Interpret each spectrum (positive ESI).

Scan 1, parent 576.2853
129.0998; 26 | 142.0912; 15 | 148.0583; 38 | 171.0707; 17 | 185.1624; 20 | 189.0850; 55 | 190.0923; 19 [C5H12N5O3+] | 217.0802; 100 [C6H11N5O4+•] | 218.0929; 26 [C11H12N3O2+] | 244.1293; 18 [C10H18N3O4+] | 250.0518; 20 [C3H12N3O10+] | 316.1517; 26 | 317.1455; 21 | 522.9194; 20
-> Ion formula probably C24H42N5O11+. This scan alone may not settle the call. Estimated probability 0.73. Elutes at 2.4 min.
Candidates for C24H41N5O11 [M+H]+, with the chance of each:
- CC(C)CC(NC(=O)C(NC(=O)C(NC(=O)C(N)CC(=O)O)C(C)O)C(C)C)C(=O)NC(CCC(=O)O)C(=O)O: 12%
- other: 88%

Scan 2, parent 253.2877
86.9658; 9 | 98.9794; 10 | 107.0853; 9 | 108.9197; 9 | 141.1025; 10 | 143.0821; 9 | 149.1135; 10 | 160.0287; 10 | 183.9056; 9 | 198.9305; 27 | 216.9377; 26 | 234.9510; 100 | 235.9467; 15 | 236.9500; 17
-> No annotation. Elutes at 2.4 min.

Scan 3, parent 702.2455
120.0439; 30 [C7H6NO+] | 161.0478; 5 | 178.0720; 100 [C7H8N5O+] | 179.0755; 13 | 214.0688; 7 | 241.0760; 5 [C17H9N2+] | 295.0900; 5 [C9H11N8O4+] | 297.1094; 43 | 298.1122; 8 | 343.1121; 5 | 388.1328; 6 | 525.1772; 8 | 644.0119; 9 | 645.0065; 4
-> Ion formula probably C29H36N9O12+. Estimated probability 0.54. Elutes at 2.6 min.
Candidates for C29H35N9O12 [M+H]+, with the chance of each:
- Nc1nc2c(c(=O)[nH]1)N=C(CNc1ccc(C(=O)NC(CCC(=O)NC(CCC(=O)NC(CCC(=O)O)C(=O)O)C(=O)O)C(=O)O)cc1)CN2: 32%
- other: 68%

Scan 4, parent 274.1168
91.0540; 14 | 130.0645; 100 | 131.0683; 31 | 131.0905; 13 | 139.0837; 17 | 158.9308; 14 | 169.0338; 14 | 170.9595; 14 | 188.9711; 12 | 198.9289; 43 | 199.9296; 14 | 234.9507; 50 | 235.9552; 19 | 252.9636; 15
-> Ion formula probably C14H16N3O3+. This scan alone may not settle the call. Much of the strong signal is not assigned to this ion. Elutes at 2.1 min.

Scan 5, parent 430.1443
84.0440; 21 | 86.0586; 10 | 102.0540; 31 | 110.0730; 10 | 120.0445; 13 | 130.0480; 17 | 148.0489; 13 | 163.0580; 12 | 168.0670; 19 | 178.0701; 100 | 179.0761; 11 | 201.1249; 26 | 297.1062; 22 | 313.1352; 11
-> Small ions: 102.0540 C4H8NO2+, 84.0440 C4H6NO+. Commonly read as 84.0440 (glutamate or glutamine fragment), though other structures fit. Elutes at 2.3 min.

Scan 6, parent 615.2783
129.1002; 21 | 150.0571; 33 | 181.0938; 29 [C4H13N4O4+] | 222.1269; 28 | 240.1287; 23 | 240.1651; 24 | 241.1362; 13 [C12H21N2OS+] | 247.1108; 100 | 323.1637; 16 | 345.2246; 14 | 351.1746; 21 | 469.2850; 14 | 534.1615; 15 | 615.2785; 37 [precursor]
-> Ion formula probably C26H43N6O9S+. This scan alone may not settle the call. Estimated probability 0.62. Elutes at 2.0 min.
Candidates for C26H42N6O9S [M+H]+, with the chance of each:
- CSCCC(NC(=O)C1CCCN1C(=O)C(CCC(=O)O)NC(=O)C(CCCCN)NC(=O)C1CCC(=O)N1)C(=O)O (in silico): 12%
- other: 88%

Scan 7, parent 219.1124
91.0531; 15 | 93.0686; 9 | 94.0777; 8 | 103.0545; 51 [C8H7+] | 104.0571; 8 | 105.0682; 10 | 113.0323; 15 | 120.0814; 100 [C8H10N+ (C4H5NO2 lost)] | 121.0820; 9 | 128.0599; 17 | 129.0680; 16 | 134.9410; 7 | 142.9265; 7 | 146.0956; 15 [C10H12N+ (C2H3NO2 lost)]
-> Likely formula C12H14N2O2 ([M+H]+, ion C12H15N2O2+). Class: Carboxylic acids and derivatives. Estimated probability 0.85. Elutes at 2.7 min.

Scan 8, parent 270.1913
86.0956; 10 [C5H12N+] | 98.0611; 31 | 136.0620; 10 [C5H6N5+] | 138.0542; 21 [C7H8NO2+] | 138.1275; 19 [C9H16N+] | 141.0995; 10 | 144.0652; 9 | 166.1220; 29 [C10H16NO+] | 183.1484; 70 [C10H19N2O+ (C2H5N3O lost)] | 184.1082; 10 [C8H14N3O2+ (C4H10N2 lost)] | 184.1541; 12 | 211.1438; 100 [C11H19N2O2+ (CH5N3 lost)] | 253.1665; 9 [C12H21N4O2+ (NH3 lost)] | 270.1916; 13 [precursor]
-> Tentatively cyclo(L-Leu-Arg), CC(C)CC1NC(=O)C(CCCNC(=N)N)NC1=O or a related isomer (C12H23N5O2, [M+H]+). Class: Carboxylic acids and derivatives. This scan alone may not settle the call. Estimated probability 0.51. Elutes at 0.9 min.
Candidates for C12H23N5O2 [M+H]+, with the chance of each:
- cyclo(L-Leu-Arg), CC(C)CC1NC(=O)C(CCCNC(=N)N)NC1=O: 39%
- CCC(C)C1NC(=O)C(CCCNC(=N)N)NC1=O (in silico): 6%
- other: 55%

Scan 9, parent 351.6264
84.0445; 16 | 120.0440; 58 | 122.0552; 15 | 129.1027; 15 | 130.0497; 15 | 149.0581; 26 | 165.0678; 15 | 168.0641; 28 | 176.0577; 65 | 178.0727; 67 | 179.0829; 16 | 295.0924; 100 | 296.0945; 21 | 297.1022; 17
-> Small ions: 130.0497 C5H8NO3+, 129.1027 C6H13N2O+, 84.0445 C4H6NO+. Commonly read as 84.0445 (glutamate or glutamine fragment), though other structures fit. Elutes at 2.6 min.

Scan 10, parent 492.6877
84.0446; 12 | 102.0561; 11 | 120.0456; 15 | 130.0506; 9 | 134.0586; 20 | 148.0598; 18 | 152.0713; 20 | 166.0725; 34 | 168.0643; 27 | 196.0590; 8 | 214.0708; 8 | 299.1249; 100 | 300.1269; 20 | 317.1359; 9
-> Small ions: 152.0713 C8H10NO2+, 130.0506 C5H8NO3+, 84.0446 C4H6NO+. Elutes at 2.7 min.

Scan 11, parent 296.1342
103.9225; 8 | 129.0991; 12 | 136.0613; 12 [C5H6N5+] | 145.0662; 8 | 149.0709; 13 [C8H9N2O+] | 158.0707; 9 [C9H8N3+] | 162.0779; 12 [C7H8N5+] | 164.0928; 100 [C7H10N5+] | 165.0950; 14 | 169.1707; 9 | 176.9895; 12 | 186.0074; 10 | 196.9389; 8 | 234.9441; 10
-> Tentatively n6-ethyladenosine, CCNc1ncnc2c1ncn2C1OC(CO)C(O)C1O or a related isomer (C12H17N5O4, [M+H]+). This scan alone may not settle the call. Estimated probability 0.65. Elutes at 1.2 min.
Candidates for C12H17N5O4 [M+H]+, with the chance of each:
- n6-ethyladenosine, CCNc1ncnc2c1ncn2C1OC(CO)C(O)C1O: 41%
- other: 59%

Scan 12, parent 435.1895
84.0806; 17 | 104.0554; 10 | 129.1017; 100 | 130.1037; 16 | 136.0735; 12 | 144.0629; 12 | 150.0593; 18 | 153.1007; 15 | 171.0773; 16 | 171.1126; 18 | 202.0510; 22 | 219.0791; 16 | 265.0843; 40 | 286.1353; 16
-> Small ions: 84.0806 C5H10N+. Commonly read as 84.0806 (lysine or pipecolate immonium), though other structures fit. Elutes at 0.7 min.

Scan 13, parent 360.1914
98.0584; 12 | 110.0689; 8 | 116.0702; 24 [C5H10NO2+] | 120.0804; 41 [C8H10N+] | 126.0553; 14 [C6H8NO2+] | 130.0628; 7 | 156.1001; 6 | 166.0884; 7 | 181.0673; 7 | 195.1105; 8 | 217.1326; 52 [C13H17N2O+] | 263.1380; 100 [C14H19N2O3+ (C5H7NO lost)] | 264.1381; 13 [C18H18NO+ (CH8N2O3 lost)] | 360.1927; 12 [precursor]
-> Tentatively Pro-Pro-Phe, O=C(O)C(Cc1ccccc1)NC(=O)C1CCCN1C(=O)C1CCCN1 or a related isomer (C19H25N3O4, [M+H]+). Class: Polypeptides. Estimated probability 0.51. Elutes at 2.9 min.
Candidates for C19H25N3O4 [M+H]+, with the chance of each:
- Pro-Pro-Phe, O=C(O)C(Cc1ccccc1)NC(=O)C1CCCN1C(=O)C1CCCN1: 51%
- Pro-Phe-Pro, O=C(NC(Cc1ccccc1)C(=O)N1CCCC1C(=O)O)C1CCCN1: 9%
- other: 40%

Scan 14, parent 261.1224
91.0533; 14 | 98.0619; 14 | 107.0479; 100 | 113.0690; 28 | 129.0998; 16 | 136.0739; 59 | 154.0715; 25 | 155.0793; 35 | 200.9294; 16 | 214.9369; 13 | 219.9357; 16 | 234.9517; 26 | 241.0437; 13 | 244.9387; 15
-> Ion formula probably C14H17N2O3+. Much of the strong signal is not assigned to this ion. Elutes at 1.7 min.

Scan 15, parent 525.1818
92.0483; 3 | 120.0444; 100 [C7H6NO+] | 121.0473; 11 | 138.0525; 6 | 148.0613; 4 [C5H10NO4+] | 168.0644; 11 [C8H10NO3+] | 195.0762; 4 | 196.0589; 9 | 214.0701; 9 [C9H12NO5+] | 241.0805; 17 [C10H13N2O5+] | 259.0901; 6 | 325.1042; 3 | 343.1125; 5 [C14H19N2O8+] | 388.1344; 11 [C15H22N3O9+]
-> [M+H]+ of C22H28N4O11; best candidate, uncertain: Nc1ccc(C(=O)NC(CCC(=O)NC(CCC(=O)NC(CCC(=O)O)C(=O)O)C(=O)O)C(=O)O)cc1. Class: Carboxylic acids and derivatives. Estimated probability 0.67. Elutes at 0.7 min.
Candidates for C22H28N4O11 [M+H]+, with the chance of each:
- Nc1ccc(C(=O)NC(CCC(=O)NC(CCC(=O)NC(CCC(=O)O)C(=O)O)C(=O)O)C(=O)O)cc1: 67%
- other: 33%

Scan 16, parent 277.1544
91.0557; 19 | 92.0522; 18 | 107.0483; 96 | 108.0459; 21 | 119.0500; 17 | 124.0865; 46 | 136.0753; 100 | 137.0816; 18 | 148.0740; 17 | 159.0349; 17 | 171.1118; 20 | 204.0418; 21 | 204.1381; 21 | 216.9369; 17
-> Tentatively Cyclo(Tyr-Leu), CC(C)CC1NC(=O)C(Cc2ccc(O)cc2)NC1=O or a related isomer (C15H20N2O3, [M+H]+). Elutes at 2.8 min.

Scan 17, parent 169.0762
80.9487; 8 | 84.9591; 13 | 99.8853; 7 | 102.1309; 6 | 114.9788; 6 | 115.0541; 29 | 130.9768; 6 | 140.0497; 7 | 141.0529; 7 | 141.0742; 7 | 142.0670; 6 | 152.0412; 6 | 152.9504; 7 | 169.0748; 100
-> Likely formula C11H8N2 ([M+H]+, ion C11H9N2+). Elutes at 2.8 min.

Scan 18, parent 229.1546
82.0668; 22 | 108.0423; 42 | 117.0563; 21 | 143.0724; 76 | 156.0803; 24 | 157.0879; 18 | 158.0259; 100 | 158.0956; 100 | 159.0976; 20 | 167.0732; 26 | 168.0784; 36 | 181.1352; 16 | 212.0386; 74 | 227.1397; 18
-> Ion formula probably C11H21N2O3+. This scan alone may not settle the call. Much of the strong signal is not assigned to this ion. Elutes at 2.4 min.

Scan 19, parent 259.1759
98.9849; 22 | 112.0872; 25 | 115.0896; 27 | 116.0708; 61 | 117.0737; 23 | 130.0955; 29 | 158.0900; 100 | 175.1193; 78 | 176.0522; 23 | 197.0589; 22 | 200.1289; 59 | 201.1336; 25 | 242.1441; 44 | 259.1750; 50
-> Likely formula C11H22N4O3 ([M+H]+, ion C11H23N4O3+). Much of the strong signal is not assigned to this ion. Elutes at 0.8 min.

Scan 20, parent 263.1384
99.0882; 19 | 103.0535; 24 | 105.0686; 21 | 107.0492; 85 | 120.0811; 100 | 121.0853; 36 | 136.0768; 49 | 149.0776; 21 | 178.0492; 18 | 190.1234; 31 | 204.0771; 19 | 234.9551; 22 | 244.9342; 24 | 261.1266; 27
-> Ion formula probably C14H19N2O3+. Elutes at 2.8 min.

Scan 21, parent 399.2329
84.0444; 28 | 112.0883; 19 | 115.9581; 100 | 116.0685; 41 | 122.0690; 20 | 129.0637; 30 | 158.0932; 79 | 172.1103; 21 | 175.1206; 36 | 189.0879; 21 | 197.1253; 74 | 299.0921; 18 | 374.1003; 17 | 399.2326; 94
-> Small ions: 84.0444 C4H6NO+. Commonly read as 84.0444 (glutamate or glutamine fragment), though other structures fit. Elutes at 1.0 min.

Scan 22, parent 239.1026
106.0619; 8 | 133.0764; 35 [C8H9N2+] | 134.0836; 16 [C8H10N2+•] | 147.0911; 100 [C9H11N2+ (C2H4O4 lost)] | 148.0982; 22 | 151.0852; 12 | 161.0699; 9 [C9H9N2O+ (C2H6O3 lost)] | 175.0881; 32 | 179.0812; 13 [C9H11N2O2+ (C2H4O2 lost)] | 193.0970; 21 [C10H13N2O2+ (CH2O2 lost)] | 203.0798; 17 | 204.0877; 15 | 221.0908; 22 [C11H13N2O3+ (H2O lost)] | 221.1279; 11
-> Likely formula C11H14N2O4 ([M+H]+, ion C11H15N2O4+). Estimated probability 0.82. Elutes at 2.7 min.
Candidates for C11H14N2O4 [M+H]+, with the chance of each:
- O=C(O)CCCc1cnc(CCC(=O)O)cn1 (in silico): 11%
- 3-[5-(2-carboxyethyl)-6-methylpyrazin-2-yl]propanoic acid, Cc1nc(CCC(=O)O)cnc1CCC(=O)O: 3%
- other: 86%

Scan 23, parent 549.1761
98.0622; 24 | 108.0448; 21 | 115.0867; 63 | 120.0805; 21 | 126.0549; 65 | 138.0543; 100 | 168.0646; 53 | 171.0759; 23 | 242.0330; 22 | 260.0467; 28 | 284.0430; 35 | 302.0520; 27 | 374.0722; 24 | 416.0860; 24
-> Small ions: 171.0759 C7H11N2O3+, 120.0805 C8H10N+, 115.0867 C5H11N2O+, 108.0448 C6H6NO+. Commonly read as 120.0805 (phenylalanine immonium), though other structures fit. Elutes at 2.5 min.

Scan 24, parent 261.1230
86.0579; 9 | 103.0557; 14 | 114.0548; 11 [C5H8NO2+] | 120.0797; 100 [C8H10N+] | 134.9410; 12 | 146.0927; 9 | 150.1401; 8 | 160.1110; 20 [C11H14N+] | 170.0708; 24 | 187.1205; 13 | 215.1212; 11 | 221.0455; 9 | 235.9597; 12 | 254.9566; 12
-> Ion formula probably C14H17N2O3+. Estimated probability 0.84. Elutes at 2.7 min.

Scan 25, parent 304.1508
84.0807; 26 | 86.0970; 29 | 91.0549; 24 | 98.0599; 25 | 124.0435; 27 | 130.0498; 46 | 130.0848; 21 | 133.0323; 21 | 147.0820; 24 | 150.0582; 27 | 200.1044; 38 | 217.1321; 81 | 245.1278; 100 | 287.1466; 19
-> Ion formula probably C12H22N3O6+. This scan alone may not settle the call. Elutes at 1.0 min.

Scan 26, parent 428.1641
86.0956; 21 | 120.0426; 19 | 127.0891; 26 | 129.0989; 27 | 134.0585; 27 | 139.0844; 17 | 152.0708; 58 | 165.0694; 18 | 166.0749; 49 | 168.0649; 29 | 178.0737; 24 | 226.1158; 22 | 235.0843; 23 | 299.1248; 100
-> Small ions: 152.0708 C8H10NO2+, 86.0956 C5H12N+. Commonly read as 86.0956 (leucine or isoleucine immonium), though other structures fit. Elutes at 2.7 min.

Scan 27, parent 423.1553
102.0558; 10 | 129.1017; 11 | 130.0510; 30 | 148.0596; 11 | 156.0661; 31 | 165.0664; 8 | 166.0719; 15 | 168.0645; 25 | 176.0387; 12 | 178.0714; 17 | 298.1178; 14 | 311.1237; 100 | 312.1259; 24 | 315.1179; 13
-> Small ions: 156.0661 C7H10NO3+, 102.0558 C4H8NO2+. Elutes at 2.6 min.

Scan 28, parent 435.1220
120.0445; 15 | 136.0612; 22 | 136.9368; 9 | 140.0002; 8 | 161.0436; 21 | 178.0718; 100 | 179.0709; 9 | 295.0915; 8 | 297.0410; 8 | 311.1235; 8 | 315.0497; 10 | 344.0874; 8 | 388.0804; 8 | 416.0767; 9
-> Formula candidates: C20H23N2O7S+ (76% of fragment height). Elutes at 2.6 min.

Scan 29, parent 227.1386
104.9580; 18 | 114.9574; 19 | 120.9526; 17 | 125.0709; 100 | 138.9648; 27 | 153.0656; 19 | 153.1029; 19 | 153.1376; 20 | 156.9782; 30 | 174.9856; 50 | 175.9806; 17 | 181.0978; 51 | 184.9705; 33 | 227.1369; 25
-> Ion formula C11H19N2O3+; adduct and structure open. This scan alone may not settle the call. Much of the strong signal is not assigned to this ion. Elutes at 2.3 min.

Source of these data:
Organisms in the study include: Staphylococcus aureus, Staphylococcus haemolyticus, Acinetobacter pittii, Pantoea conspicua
Mass spectrometer: maXis
Extract: 50% methanol
Method: C18 reversed phase, positive mode, maXis Impact
Project: Metabolome vs Metagenome Project
